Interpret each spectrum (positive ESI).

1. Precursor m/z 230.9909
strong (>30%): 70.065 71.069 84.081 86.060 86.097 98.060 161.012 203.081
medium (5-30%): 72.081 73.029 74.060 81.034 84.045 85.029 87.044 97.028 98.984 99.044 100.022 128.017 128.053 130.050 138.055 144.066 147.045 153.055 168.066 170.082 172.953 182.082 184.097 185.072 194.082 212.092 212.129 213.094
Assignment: By mass alone: 73.029 C3H5O2+. No confident formula. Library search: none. Elutes at 3.8 min.

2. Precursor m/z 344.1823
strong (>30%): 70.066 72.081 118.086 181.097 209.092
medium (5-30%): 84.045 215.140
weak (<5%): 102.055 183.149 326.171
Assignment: Tentatively Glu-Val-Pro, CC(C)C(NC(=O)C(N)CCC(=O)O)C(=O)N1CCCC1C(=O)O or a related isomer (C15H25N3O6, [M+H]+). Elutes at 3.8 min.
Ranked candidates for C15H25N3O6 [M+H]+: 25% Glu-Pro-Val, CC(C)C(NC(=O)C1CCCN1C(=O)C(N)CCC(=O)O)C(=O)O; 12% Glu-Val-Pro, CC(C)C(NC(=O)C(N)CCC(=O)O)C(=O)N1CCCC1C(=O)O; 63% other
Peaks: 70.066 = C4H8N+; 72.081 = C4H10N+; 84.045 = C4H6NO+; 102.055 = C4H8NO2+; 118.086 = C5H12NO2+; 181.097 = C9H13N2O2+; 183.149 = C10H19N2O+; 209.092 = C10H13N2O3+; 215.140 = C10H19N2O3+

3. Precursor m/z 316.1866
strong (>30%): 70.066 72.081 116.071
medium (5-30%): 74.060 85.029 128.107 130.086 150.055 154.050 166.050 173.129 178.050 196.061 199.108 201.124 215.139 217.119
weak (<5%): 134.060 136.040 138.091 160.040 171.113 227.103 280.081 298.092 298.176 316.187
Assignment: Tentatively Thr-Val-Pro, CC(C)C(NC(=O)C(N)C(C)O)C(=O)N1CCCC1C(=O)O or a related isomer (C14H25N3O5, [M+H]+). Class: Carboxylic acids and derivatives. Elutes at 3.9 min.
Ranked candidates for C14H25N3O5 [M+H]+: 23% Thr-Val-Pro, CC(C)C(NC(=O)C(N)C(C)O)C(=O)N1CCCC1C(=O)O; 9% Val-Thr-Pro, CC(C)C(N)C(=O)NC(C(=O)N1CCCC1C(=O)O)C(C)O; 68% other
Peaks: 70.066 = C4H8N+; 72.081 = C4H10N+; 74.060 = C3H8NO+; 85.029 = C4H5O2+; 116.071 = C5H10NO2+; 128.107 = C7H14NO+; 130.086 = C6H12NO2+; 134.060 = C8H8NO+; 138.091 = C8H12NO+; 150.055 = C8H8NO2+; 154.050 = C7H8NO3+; 160.040 = C9H6NO2+; 166.050 = C8H8NO3+; 171.113 = C8H15N2O2+; 173.129 = C8H17N2O2+; 199.108 = C9H15N2O3+; 201.124 = C9H17N2O3+; 215.139 = C10H19N2O3+; 217.119 = C9H17N2O4+; 316.187 = C14H26N3O5+ (precursor)

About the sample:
Organism: Solanum lycopersicum
MS platform: Q Exactive
Preparation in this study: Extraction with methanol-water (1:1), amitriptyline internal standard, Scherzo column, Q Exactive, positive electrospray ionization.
Material: Mesocarp
Extract: methanol-water (1:1)
Method: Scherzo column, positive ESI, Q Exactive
Data set: Tomato Endophyte Positive Mode
Keywords: Tomato, Endophyte
